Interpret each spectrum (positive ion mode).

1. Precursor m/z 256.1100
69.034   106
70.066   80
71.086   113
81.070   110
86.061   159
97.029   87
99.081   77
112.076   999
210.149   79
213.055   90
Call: Small ions: 86.061 C4H8NO+, 81.070 C6H9+, 71.086 C5H11+, 70.066 C4H8N+, 69.034 C4H5O+. Tentative formulas, best first: C13H19ClNO2+ (88% of fragment height). RT = 4.0 min

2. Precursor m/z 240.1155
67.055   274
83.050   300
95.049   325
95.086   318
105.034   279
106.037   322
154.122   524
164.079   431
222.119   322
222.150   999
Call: Small ions: 95.086 C7H11+, 67.055 C5H7+. RT = 3.9 min

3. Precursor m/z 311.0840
81.070   473 [C6H9+]
93.070   500 [C7H9+]
95.086   469 [C7H11+]
107.086   536 [C8H11+]
123.081   477 [C8H11O+]
156.077   563 [C6H10N3O2+]
225.112   464 [C10H15N3O3+•]
275.200   615
293.211   502
311.082   999 [C12H15N4O4S+ (precursor)]
Call: Best ion formula, uncertain: C12H15N4O4S+. A better scan would help confirm this. RT = 4.0 min

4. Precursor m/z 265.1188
81.070   551 [C6H9+]
93.070   813 [C7H9+]
95.050   593 [C6H7O+]
99.044   969 [C5H7O2+]
107.086   531 [C8H11+]
109.065   565 [C7H9O+]
119.086   579 [C9H11+]
123.081   517 [C8H11O+]
205.122   645
247.132   999
Call: The ion is C13H17N2O4+. A better scan would help confirm this. RT = 3.9 min

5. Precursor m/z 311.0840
93.070   234 [C7H9+]
99.044   233 [C5H7O2+]
107.086   261 [C8H11+]
108.045   464 [C6H6NO+]
123.081   229 [C8H11O+]
125.096   347 [C8H13O+]
156.011   383 [C6H6NO2S+]
156.077   560 [C6H10N3O2+]
275.200   270
311.080   999 [C12H15N4O4S+ (precursor)]
Call: [M+H]+ of C12H14N4O4S; probably Sulfadimethoxine, COc1cc(NS(=O)(=O)c2ccc(N)cc2)nc(OC)n1 or a near isomer. Class: Benzene and substituted derivatives. A better scan would help confirm this. RT = 4.0 min.
Structure candidates for C12H14N4O4S [M+H]+, most likely first: Sulfadimethoxine, COc1cc(NS(=O)(=O)c2ccc(N)cc2)nc(OC)n1 (0.35); Sulfadoxine, COc1ncnc(NS(=O)(=O)c2ccc(N)cc2)c1OC (0.07); sulphamoprine, COc1cc(OC)nc(NS(=O)(=O)c2ccc(N)cc2)n1 (0.05); something else (0.53)

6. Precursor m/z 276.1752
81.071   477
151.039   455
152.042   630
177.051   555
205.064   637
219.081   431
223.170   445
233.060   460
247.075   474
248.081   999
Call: Best ion formula, uncertain: C20H22N+. A better scan would help confirm this. RT = 4.0 min

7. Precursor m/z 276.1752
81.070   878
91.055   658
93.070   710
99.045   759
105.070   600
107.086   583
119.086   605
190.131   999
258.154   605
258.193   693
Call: Best ion formula, uncertain: C20H22N+. A better scan would help confirm this. RT = 4.0 min

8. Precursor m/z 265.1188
115.054   177 [C9H7+]
117.070   383 [C9H9+]
145.065   866 [C10H9O+]
155.060   91 [C10H7N2+]
156.057   171 [C11H8O+•]
173.060   999 [C11H9O2+]
190.062   367 [C11H10O3+•]
203.070   137 [C12H11O3+]
205.086   847 [C12H13O3+]
217.086   575
Call: Likely formula C13H16N2O4 ([M+H]+, ion C13H17N2O4+). RT = 4.0 min

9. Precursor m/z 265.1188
85.065   477 [C5H9O+]
93.070   411 [C7H9+]
99.044   478 [C5H7O2+]
117.070   425 [C9H9+]
145.065   936 [C10H9O+]
173.060   999 [C11H9O2+]
190.062   400 [C11H10O3+•]
205.086   943 [C12H13O3+]
217.086   660
247.132   576
Call: Best ion formula, uncertain: C13H17N2O4+. RT = 4.0 min

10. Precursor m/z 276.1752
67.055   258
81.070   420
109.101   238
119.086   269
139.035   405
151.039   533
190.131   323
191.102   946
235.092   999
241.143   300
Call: Best ion formula, uncertain: C20H22N+. A better scan would help confirm this. RT = 3.9 min

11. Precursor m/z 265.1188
93.070   421 [C7H9+]
99.044   493 [C5H7O2+]
117.070   459 [C9H9+]
121.029   389 [C7H5O2+]
145.065   851 [C10H9O+]
173.060   999 [C11H9O2+]
190.062   393 [C11H10O3+•]
205.086   952 [C12H13O3+]
217.086   537
247.132   437
Call: Best ion formula, uncertain: C13H17N2O4+. RT = 4.0 min

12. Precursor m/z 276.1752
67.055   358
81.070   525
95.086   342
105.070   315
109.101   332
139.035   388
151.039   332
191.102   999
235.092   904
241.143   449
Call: Best ion formula, uncertain: C20H22N+. A better scan would help confirm this. RT = 3.9 min

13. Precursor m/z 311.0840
93.070   262 [C7H9+]
99.044   241 [C5H7O2+]
107.086   283 [C8H11+]
108.045   439 [C6H6NO+]
123.081   240 [C8H11O+]
125.096   478 [C8H13O+]
156.011   370 [C6H6NO2S+]
156.077   598 [C6H10N3O2+]
275.200   309
311.081   999 [C12H15N4O4S+ (precursor)]
Call: [M+H]+ of C12H14N4O4S; probably Sulfadimethoxine, COc1cc(NS(=O)(=O)c2ccc(N)cc2)nc(OC)n1 or a near isomer. A better scan would help confirm this. RT = 4.0 min.
Structure candidates for C12H14N4O4S [M+H]+, most likely first: Sulfadimethoxine, COc1cc(NS(=O)(=O)c2ccc(N)cc2)nc(OC)n1 (0.35); Sulfadoxine, COc1ncnc(NS(=O)(=O)c2ccc(N)cc2)c1OC (0.07); sulphamoprine, COc1cc(OC)nc(NS(=O)(=O)c2ccc(N)cc2)n1 (0.05); something else (0.53)

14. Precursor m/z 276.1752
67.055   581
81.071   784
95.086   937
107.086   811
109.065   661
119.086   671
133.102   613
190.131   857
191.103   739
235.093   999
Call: Best ion formula, uncertain: C20H22N+. A better scan would help confirm this. RT = 4.0 min

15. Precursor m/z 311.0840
93.070   550 [C7H9+]
95.086   492 [C7H11+]
107.086   852 [C8H11+]
123.081   616 [C8H11O+]
125.096   759 [C8H13O+]
156.077   562 [C6H10N3O2+]
193.159   473
275.200   594
293.210   589
311.081   999 [C12H15N4O4S+ (precursor)]
Call: [M+H]+ of C12H14N4O4S; probably Sulfadimethoxine, COc1cc(NS(=O)(=O)c2ccc(N)cc2)nc(OC)n1 or a near isomer. A better scan would help confirm this. RT = 4.0 min.
Structure candidates for C12H14N4O4S [M+H]+, most likely first: Sulfadimethoxine, COc1cc(NS(=O)(=O)c2ccc(N)cc2)nc(OC)n1 (0.35); Sulfadoxine, COc1ncnc(NS(=O)(=O)c2ccc(N)cc2)c1OC (0.07); sulphamoprine, COc1cc(OC)nc(NS(=O)(=O)c2ccc(N)cc2)n1 (0.05); something else (0.53)

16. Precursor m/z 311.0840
81.070   463 [C6H9+]
93.070   485 [C7H9+]
107.086   790 [C8H11+]
108.045   465 [C6H6NO+]
123.081   557 [C8H11O+]
125.096   545 [C8H13O+]
156.077   639 [C6H10N3O2+]
275.200   531
293.210   489
311.081   999 [C12H15N4O4S+ (precursor)]
Call: [M+H]+ of C12H14N4O4S; probably Sulfadimethoxine, COc1cc(NS(=O)(=O)c2ccc(N)cc2)nc(OC)n1 or a near isomer. A better scan would help confirm this. RT = 4.0 min.
Structure candidates for C12H14N4O4S [M+H]+, most likely first: Sulfadimethoxine, COc1cc(NS(=O)(=O)c2ccc(N)cc2)nc(OC)n1 (0.31); Sulfadoxine, COc1ncnc(NS(=O)(=O)c2ccc(N)cc2)c1OC (0.06); sulphamoprine, COc1cc(OC)nc(NS(=O)(=O)c2ccc(N)cc2)n1 (0.05); something else (0.58)

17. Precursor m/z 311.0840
81.070   149 [C6H9+]
92.050   150 [C6H6N+]
93.070   140 [C7H9+]
95.086   137 [C7H11+]
107.086   169 [C8H11+]
108.045   443 [C6H6NO+]
125.096   180 [C8H13O+]
156.011   337 [C6H6NO2S+]
156.077   581 [C6H10N3O2+]
311.080   999 [C12H15N4O4S+ (precursor)]
Call: [M+H]+ of C12H14N4O4S; a weak lead is Sulfadimethoxine, COc1cc(NS(=O)(=O)c2ccc(N)cc2)nc(OC)n1 or something close to it. RT = 3.9 min.
Structure candidates for C12H14N4O4S [M+H]+, most likely first: Sulfadimethoxine, COc1cc(NS(=O)(=O)c2ccc(N)cc2)nc(OC)n1 (0.45); Sulfadoxine, COc1ncnc(NS(=O)(=O)c2ccc(N)cc2)c1OC (0.09); something else (0.46)

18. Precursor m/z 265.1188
81.070   489 [C6H9+]
85.065   594 [C5H9O+]
93.070   797 [C7H9+]
95.049   494 [C6H7O+]
99.044   997 [C5H7O2+]
105.070   531 [C8H9+]
109.065   515 [C7H9O+]
119.086   500 [C9H11+]
205.122   725
247.132   999
Call: The ion is C13H17N2O4+. Class: Carboxylic acids and derivatives. A better scan would help confirm this. RT = 3.9 min

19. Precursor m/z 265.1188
85.065   557 [C5H9O+]
93.070   770 [C7H9+]
99.044   797 [C5H7O2+]
109.065   525 [C7H9O+]
119.086   512 [C9H11+]
145.065   651 [C10H9O+]
173.060   714 [C11H9O2+]
205.086   635 [C12H13O3+]
205.122   557
247.132   999
Call: Best ion formula, uncertain: C13H17N2O4+. RT = 4.0 min

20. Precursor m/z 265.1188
81.070   625 [C6H9+]
85.065   554 [C5H9O+]
93.070   884 [C7H9+]
95.086   560 [C7H11+]
99.044   917 [C5H7O2+]
105.070   546 [C8H9+]
109.065   639 [C7H9O+]
119.086   619 [C9H11+]
205.122   636
247.132   999
Call: The ion is C13H17N2O4+. Class: Carboxylic acids and derivatives. A better scan would help confirm this. RT = 4.0 min

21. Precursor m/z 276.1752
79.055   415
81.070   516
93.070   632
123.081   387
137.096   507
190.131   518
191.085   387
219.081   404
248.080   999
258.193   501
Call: Best ion formula, uncertain: C20H22N+. A better scan would help confirm this. RT = 4.0 min

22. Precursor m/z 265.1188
81.070   603 [C6H9+]
93.070   876 [C7H9+]
95.049   596 [C6H7O+]
99.044   967 [C5H7O2+]
105.070   594 [C8H9+]
109.065   584 [C7H9O+]
119.086   614 [C9H11+]
123.081   586 [C8H11O+]
205.122   625
247.132   999
Call: The ion is C13H17N2O4+. Class: Carboxylic acids and derivatives. A better scan would help confirm this. RT = 4.0 min

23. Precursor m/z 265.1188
69.034   231 [C4H5O+]
99.044   172 [C5H7O2+]
115.054   231 [C9H7+]
117.070   480 [C9H9+]
145.065   858 [C10H9O+]
173.060   999 [C11H9O2+]
190.062   375 [C11H10O3+•]
205.086   867 [C12H13O3+]
217.086   578
247.133   192
Call: Best ion formula, uncertain: C13H17N2O4+. RT = 4.0 min

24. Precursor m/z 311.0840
93.070   493 [C7H9+]
95.086   416 [C7H11+]
107.086   580 [C8H11+]
108.045   454 [C6H6NO+]
123.081   483 [C8H11O+]
125.096   495 [C8H13O+]
156.077   518 [C6H10N3O2+]
275.200   514
293.211   481
311.082   999 [C12H15N4O4S+ (precursor)]
Call: [M+H]+ of C12H14N4O4S; probably Sulfadimethoxine, COc1cc(NS(=O)(=O)c2ccc(N)cc2)nc(OC)n1 or a near isomer. A better scan would help confirm this. RT = 4.0 min.
Structure candidates for C12H14N4O4S [M+H]+, most likely first: Sulfadimethoxine, COc1cc(NS(=O)(=O)c2ccc(N)cc2)nc(OC)n1 (0.31); Sulfadoxine, COc1ncnc(NS(=O)(=O)c2ccc(N)cc2)c1OC (0.06); sulphamoprine, COc1cc(OC)nc(NS(=O)(=O)c2ccc(N)cc2)n1 (0.05); something else (0.58)

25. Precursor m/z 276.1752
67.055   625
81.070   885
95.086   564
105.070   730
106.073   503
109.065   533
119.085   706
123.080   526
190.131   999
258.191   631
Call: Best ion formula, uncertain: C20H22N+. A better scan would help confirm this. RT = 4.0 min

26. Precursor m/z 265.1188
85.065   405 [C5H9O+]
93.070   365 [C7H9+]
99.044   514 [C5H7O2+]
117.070   448 [C9H9+]
145.065   879 [C10H9O+]
173.060   962 [C11H9O2+]
190.062   415 [C11H10O3+•]
205.086   999 [C12H13O3+]
217.086   530
247.132   430
Call: Best ion formula, uncertain: C13H17N2O4+. RT = 4.0 min

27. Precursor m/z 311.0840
69.034   293 [C4H5O+]
93.070   318 [C7H9+]
107.086   380 [C8H11+]
108.045   477 [C6H6NO+]
123.081   303 [C8H11O+]
125.096   679 [C8H13O+]
156.011   371 [C6H6NO2S+]
156.077   551 [C6H10N3O2+]
275.200   371
311.081   999 [C12H15N4O4S+ (precursor)]
Call: [M+H]+ of C12H14N4O4S; probably Sulfadimethoxine, COc1cc(NS(=O)(=O)c2ccc(N)cc2)nc(OC)n1 or a near isomer. A better scan would help confirm this. RT = 4.0 min.
Structure candidates for C12H14N4O4S [M+H]+, most likely first: Sulfadimethoxine, COc1cc(NS(=O)(=O)c2ccc(N)cc2)nc(OC)n1 (0.31); Sulfadoxine, COc1ncnc(NS(=O)(=O)c2ccc(N)cc2)c1OC (0.06); sulphamoprine, COc1cc(OC)nc(NS(=O)(=O)c2ccc(N)cc2)n1 (0.05); something else (0.58)

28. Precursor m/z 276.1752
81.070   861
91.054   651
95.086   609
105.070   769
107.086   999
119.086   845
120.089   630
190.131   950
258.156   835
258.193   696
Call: Best ion formula, uncertain: C20H22N+. A better scan would help confirm this. RT = 4.0 min

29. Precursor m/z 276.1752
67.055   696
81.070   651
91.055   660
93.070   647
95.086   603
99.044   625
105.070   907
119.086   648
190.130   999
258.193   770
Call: Best ion formula, uncertain: C20H22N+. A better scan would help confirm this. RT = 4.0 min

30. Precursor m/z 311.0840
81.070   367 [C6H9+]
93.070   397 [C7H9+]
107.086   585 [C8H11+]
108.045   426 [C6H6NO+]
123.081   464 [C8H11O+]
125.096   719 [C8H13O+]
156.077   485 [C6H10N3O2+]
275.200   499
293.211   469
311.081   999 [C12H15N4O4S+ (precursor)]
Call: [M+H]+ of C12H14N4O4S; probably Sulfadimethoxine, COc1cc(NS(=O)(=O)c2ccc(N)cc2)nc(OC)n1 or a near isomer. A better scan would help confirm this. RT = 4.0 min.
Structure candidates for C12H14N4O4S [M+H]+, most likely first: Sulfadimethoxine, COc1cc(NS(=O)(=O)c2ccc(N)cc2)nc(OC)n1 (0.31); Sulfadoxine, COc1ncnc(NS(=O)(=O)c2ccc(N)cc2)c1OC (0.06); sulphamoprine, COc1cc(OC)nc(NS(=O)(=O)c2ccc(N)cc2)n1 (0.05); something else (0.58)

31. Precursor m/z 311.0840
81.070   167 [C6H9+]
93.070   183 [C7H9+]
107.086   205 [C8H11+]
108.045   410 [C6H6NO+]
123.081   197 [C8H11O+]
125.096   223 [C8H13O+]
156.011   354 [C6H6NO2S+]
156.077   537 [C6H10N3O2+]
275.200   187
311.080   999 [C12H15N4O4S+ (precursor)]
Call: [M+H]+ of C12H14N4O4S; a weak lead is Sulfadimethoxine, COc1cc(NS(=O)(=O)c2ccc(N)cc2)nc(OC)n1 or something close to it. RT = 3.9 min.
Structure candidates for C12H14N4O4S [M+H]+, most likely first: Sulfadimethoxine, COc1cc(NS(=O)(=O)c2ccc(N)cc2)nc(OC)n1 (0.45); Sulfadoxine, COc1ncnc(NS(=O)(=O)c2ccc(N)cc2)c1OC (0.09); something else (0.46)

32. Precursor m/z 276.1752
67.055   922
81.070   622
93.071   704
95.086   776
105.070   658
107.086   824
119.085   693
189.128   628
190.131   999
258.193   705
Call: Best ion formula, uncertain: C20H22N+. A better scan would help confirm this. RT = 4.0 min

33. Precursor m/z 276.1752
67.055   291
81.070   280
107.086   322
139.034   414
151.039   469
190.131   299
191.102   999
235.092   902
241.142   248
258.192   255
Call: Best ion formula, uncertain: C20H22N+. A better scan would help confirm this. RT = 3.9 min

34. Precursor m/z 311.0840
81.070   112 [C6H9+]
92.050   189 [C6H6N+]
93.070   130 [C7H9+]
107.086   137 [C8H11+]
108.045   461 [C6H6NO+]
123.080   114 [C8H11O+]
125.096   156 [C8H13O+]
156.011   358 [C6H6NO2S+]
156.077   561 [C6H10N3O2+]
311.080   999 [C12H15N4O4S+ (precursor)]
Call: [M+H]+ of C12H14N4O4S; probably Sulfadimethoxine, COc1cc(NS(=O)(=O)c2ccc(N)cc2)nc(OC)n1 or a near isomer. RT = 3.9 min.
Structure candidates for C12H14N4O4S [M+H]+, most likely first: Sulfadimethoxine, COc1cc(NS(=O)(=O)c2ccc(N)cc2)nc(OC)n1 (0.35); Sulfadoxine, COc1ncnc(NS(=O)(=O)c2ccc(N)cc2)c1OC (0.11); sulphamoprine, COc1cc(OC)nc(NS(=O)(=O)c2ccc(N)cc2)n1 (0.04); something else (0.50)

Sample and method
Source given for the study: chemicals
Acquired on: Q Exactive Plus
Time: 10080 min
Material: phenylacetyl L-glutamine
Dose: 10 uM
Setting: Glass surface
Title: Swabbing Project Massive Documents data
Accession: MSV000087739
